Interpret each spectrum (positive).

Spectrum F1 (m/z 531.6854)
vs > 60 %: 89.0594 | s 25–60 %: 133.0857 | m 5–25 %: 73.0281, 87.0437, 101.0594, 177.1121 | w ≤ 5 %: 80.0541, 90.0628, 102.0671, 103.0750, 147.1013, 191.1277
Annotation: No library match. No formula scored well. Fragments with one fitting formula: 101.0594 C5H9O2+, 89.0594 C4H9O2+, 87.0437 C4H7O2+, 73.0281 C3H5O2+. Possible markers: 89.0594 (polyethylene glycol unit). RT = 426 s

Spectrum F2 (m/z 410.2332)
vs > 60 %: 98.0599 [C5H8NO+], 154.0863 [C8H12NO2+] | s 25–60 %: 70.0650 [C4H8N+], 136.0757 [C8H10NO+], 410.2344 [C25H32NO4+ (precursor)] | m 5–25 %: 81.0334 [C5H5O+], 95.0491 [C6H7O+], 99.0438 [C5H7O2+], 110.0962 [C7H12N+], 126.0913 [C7H12NO+], 131.0852 [C10H11+], 143.0852 [C11H11+], 145.1012 [C11H13+], 157.1013 [C12H13+], 159.0804 [C11H11O+], 159.1172 [C12H15+], 162.0916 [C10H12NO+], 171.1167 [C13H15+], 180.1385 [C11H18NO+], 181.1019 [C14H13+], 183.1175 [C14H15+], 194.1175 [C11H16NO2+], 195.1171 [C15H15+], 201.0908 [C13H13O2+], 208.1332 [C12H18NO2+], 213.1255, 237.1282 [C17H17O+], 295.1699 [C20H23O2+]
Annotation: Best ion formula, uncertain: C25H32NO4+. Another ion of the same compound would help confirm this. Confidence 0.64. RT = 416 s

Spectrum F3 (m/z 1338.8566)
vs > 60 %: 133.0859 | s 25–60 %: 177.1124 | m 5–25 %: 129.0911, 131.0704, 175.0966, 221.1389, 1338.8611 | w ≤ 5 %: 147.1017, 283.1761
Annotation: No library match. No formula scored well. Fragments with one fitting formula: 131.0704 C6H11O3+, 129.0911 C7H13O2+. RT = 421 s

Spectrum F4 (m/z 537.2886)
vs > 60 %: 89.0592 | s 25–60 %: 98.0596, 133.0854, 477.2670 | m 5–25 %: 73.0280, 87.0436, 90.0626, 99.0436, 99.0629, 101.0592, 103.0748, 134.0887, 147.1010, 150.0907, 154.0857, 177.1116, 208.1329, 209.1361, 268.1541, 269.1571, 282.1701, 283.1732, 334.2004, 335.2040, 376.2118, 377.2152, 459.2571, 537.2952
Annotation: [M+H]+ of C28H41NO9; a weak lead is Thailanstatin A, CC(=O)OC(C)C=CC(=O)NC1CC(C)C(CC=C(C)C=CC2OC(CC(=O)O)CC3(CO3)C2O)OC1C or something close to it. The selected precursor is its M+1 isotope peak. Confidence 0.50. RT = 423 s

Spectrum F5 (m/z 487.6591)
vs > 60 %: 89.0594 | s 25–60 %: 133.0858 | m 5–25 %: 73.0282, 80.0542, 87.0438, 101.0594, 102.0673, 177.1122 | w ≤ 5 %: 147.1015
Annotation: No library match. No formula scored well. Fragments with one fitting formula: 101.0594 C5H9O2+, 89.0594 C4H9O2+, 87.0438 C4H7O2+, 73.0282 C3H5O2+. Possible markers: 89.0594 (polyethylene glycol unit). RT = 424 s

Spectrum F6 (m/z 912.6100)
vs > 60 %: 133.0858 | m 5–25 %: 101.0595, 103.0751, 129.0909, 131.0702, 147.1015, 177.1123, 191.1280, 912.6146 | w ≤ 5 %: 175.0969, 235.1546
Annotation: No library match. No formula scored well. Fragments with one fitting formula: 147.1015 C7H15O3+, 131.0702 C6H11O3+, 129.0909 C7H13O2+, 103.0751 C5H11O2+, 101.0595 C5H9O2+. RT = 421 s

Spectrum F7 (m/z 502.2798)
vs > 60 %: 89.0594 | s 25–60 %: 73.0281 [C3H5O2+], 133.0858 | m 5–25 %: 80.0541, 87.0438 [C4H7O2+], 98.0598 [C5H8NO+], 102.0673, 154.0861 [C8H12NO2+], 177.1122, 442.2603 | w ≤ 5 %: 101.0594 [C5H9O2+]
Annotation: Best ion formula, uncertain: C28H40NO7+. Confidence 0.76. RT = 424 s

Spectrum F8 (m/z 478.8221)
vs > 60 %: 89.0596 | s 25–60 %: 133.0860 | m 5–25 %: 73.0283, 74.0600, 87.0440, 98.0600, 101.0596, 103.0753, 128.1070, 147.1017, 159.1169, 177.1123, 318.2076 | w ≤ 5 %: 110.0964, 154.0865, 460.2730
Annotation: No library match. No formula scored well. Fragments with one fitting formula: 159.1169 C12H15+, 147.1017 C7H15O3+, 128.1070 C7H14NO+, 103.0753 C5H11O2+, 101.0596 C5H9O2+, 98.0600 C5H8NO+, 89.0596 C4H9O2+, 87.0440 C4H7O2+, 74.0600 C3H8NO+, 73.0283 C3H5O2+. Possible markers: 89.0596 (polyethylene glycol unit). RT = 420 s

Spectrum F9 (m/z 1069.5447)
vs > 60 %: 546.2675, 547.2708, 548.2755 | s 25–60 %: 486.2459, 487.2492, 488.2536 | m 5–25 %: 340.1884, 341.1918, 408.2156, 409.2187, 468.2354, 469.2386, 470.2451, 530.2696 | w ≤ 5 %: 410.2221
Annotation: Composition C54H82N2NaO18+; not identified further. Another ion of the same compound would help confirm this. Some main peaks are unassigned, so the spectrum may be mixed. RT = 415 s

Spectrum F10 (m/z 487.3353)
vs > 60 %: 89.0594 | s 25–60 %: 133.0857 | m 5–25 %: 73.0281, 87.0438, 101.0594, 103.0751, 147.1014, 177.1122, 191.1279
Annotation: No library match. No formula scored well. Fragments with one fitting formula: 147.1014 C7H15O3+, 103.0751 C5H11O2+, 101.0594 C5H9O2+, 89.0594 C4H9O2+, 87.0438 C4H7O2+, 73.0281 C3H5O2+. Possible markers: 89.0594 (polyethylene glycol unit). RT = 421 s

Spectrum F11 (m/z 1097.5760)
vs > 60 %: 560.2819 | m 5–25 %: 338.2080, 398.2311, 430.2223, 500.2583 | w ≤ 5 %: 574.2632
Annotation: Composition C56H86N2NaO18+; not identified further. Another ion of the same compound would help confirm this. Some main peaks are unassigned, so the spectrum may be mixed. RT = 413 s

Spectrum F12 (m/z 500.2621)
vs > 60 %: 89.0593, 500.2612 [C26H39NNaO7+ (precursor)] | s 25–60 %: 133.0855 | m 5–25 %: 73.0281 [C3H5O2+], 87.0436 [C4H7O2+], 98.0596 [C5H8NO+], 101.0593 [C5H9O2+], 103.0749 [C5H11O2+], 147.1012 [C7H15O3+], 177.1116, 358.1984 [C19H29NNaO4+], 394.2348 [C23H33NNaO3+], 402.2240 [C21H33NNaO5+ (C5H6O2 lost)], 412.2462 [C23H35NNaO4+ (C3H4O3 lost)], 438.2612 [C25H37NNaO4+ (CH2O3 lost)], 456.2722 [C25H39NNaO5+ (CO2 lost)] | w ≤ 5 %: 191.1271 [C9H19O4+], 314.2081 [C18H29NNaO2+]
Annotation: Best ion formula, uncertain: C26H39NNaO7+. Another ion of the same compound would help confirm this. Confidence 0.82. RT = 419 s

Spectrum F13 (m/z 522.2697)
vs > 60 %: 98.0599 [C5H8NO+], 318.2074 | s 25–60 %: 89.0595 [C4H9O2+], 154.0862 [C8H12NO2+], 444.2399, 462.2514 | m 5–25 %: 73.0282 [C3H5O2+], 87.0438 [C4H7O2+], 99.0439 [C5H7O2+], 110.0963 [C7H12N+], 128.1069 [C7H14NO+], 133.0859, 136.0757 [C8H10NO+], 139.0389 [C7H7O3+], 145.1012 [C11H13+], 152.1069 [C9H14NO+], 159.1170 [C12H15+], 180.1385 [C11H18NO+], 208.1334 [C12H18NO2+], 252.1602 [C14H22NO3+], 253.1229 [C17H17O2+], 268.1551 [C14H22NO4+], 311.1655, 319.2150, 320.2225 [C19H30NO3+], 378.2292, 408.2188, 426.2292
Annotation: C27H40NO9+; most likely C27H39NO9 as [M+H]+. No structure assigned. Confidence 0.82. RT = 418 s

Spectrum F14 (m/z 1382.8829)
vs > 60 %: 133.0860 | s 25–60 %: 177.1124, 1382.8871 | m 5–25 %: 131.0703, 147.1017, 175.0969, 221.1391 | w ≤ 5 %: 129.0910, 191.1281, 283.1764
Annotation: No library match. No formula scored well. Fragments with one fitting formula: 147.1017 C7H15O3+, 131.0703 C6H11O3+. RT = 421 s

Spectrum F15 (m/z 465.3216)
vs > 60 %: 89.0596 | s 25–60 %: 133.0859 | m 5–25 %: 73.0283 [C3H5O2+], 87.0439 [C4H7O2+], 98.0599, 101.0596 [C5H9O2+], 103.0752 [C5H11O2+], 147.1015 [C7H15O3+], 177.1122, 191.1279 [C9H19O4+]
Annotation: Best ion formula, uncertain: C27H45O6+. The call may need more than this one scan. Confidence 0.66. RT = 414 s

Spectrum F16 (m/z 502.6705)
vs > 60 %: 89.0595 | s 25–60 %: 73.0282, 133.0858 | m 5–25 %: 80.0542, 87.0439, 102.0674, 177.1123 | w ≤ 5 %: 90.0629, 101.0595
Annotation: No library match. No formula scored well. Fragments with one fitting formula: 89.0595 C4H9O2+, 87.0439 C4H7O2+, 73.0282 C3H5O2+. Possible markers: 89.0595 (polyethylene glycol unit). RT = 425 s

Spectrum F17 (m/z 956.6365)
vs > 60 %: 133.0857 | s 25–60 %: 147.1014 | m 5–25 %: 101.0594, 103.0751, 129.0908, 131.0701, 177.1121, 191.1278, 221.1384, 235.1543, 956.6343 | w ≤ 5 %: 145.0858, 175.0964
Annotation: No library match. No formula scored well. Fragments with one fitting formula: 147.1014 C7H15O3+, 131.0701 C6H11O3+, 129.0908 C7H13O2+, 103.0751 C5H11O2+, 101.0594 C5H9O2+. RT = 416 s

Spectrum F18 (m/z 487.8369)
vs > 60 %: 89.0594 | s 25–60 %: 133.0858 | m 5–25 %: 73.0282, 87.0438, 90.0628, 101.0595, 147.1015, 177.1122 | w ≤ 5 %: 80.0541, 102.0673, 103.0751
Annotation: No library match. No formula scored well. Fragments with one fitting formula: 147.1015 C7H15O3+, 101.0595 C5H9O2+, 89.0594 C4H9O2+, 87.0438 C4H7O2+, 73.0282 C3H5O2+. Possible markers: 89.0594 (polyethylene glycol unit). RT = 422 s

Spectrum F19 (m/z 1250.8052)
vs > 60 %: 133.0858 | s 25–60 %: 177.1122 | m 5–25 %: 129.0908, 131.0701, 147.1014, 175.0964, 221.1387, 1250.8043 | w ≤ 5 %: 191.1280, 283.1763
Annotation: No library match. No formula scored well. Fragments with one fitting formula: 147.1014 C7H15O3+, 131.0701 C6H11O3+, 129.0908 C7H13O2+. RT = 416 s

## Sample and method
Organism or sample type: Burkholderia
MS platform: Orbitrap ID-X
Run details: method: Orbitrap ID-X LC-MS/MS; extract: XAD resin; medium: M9
Data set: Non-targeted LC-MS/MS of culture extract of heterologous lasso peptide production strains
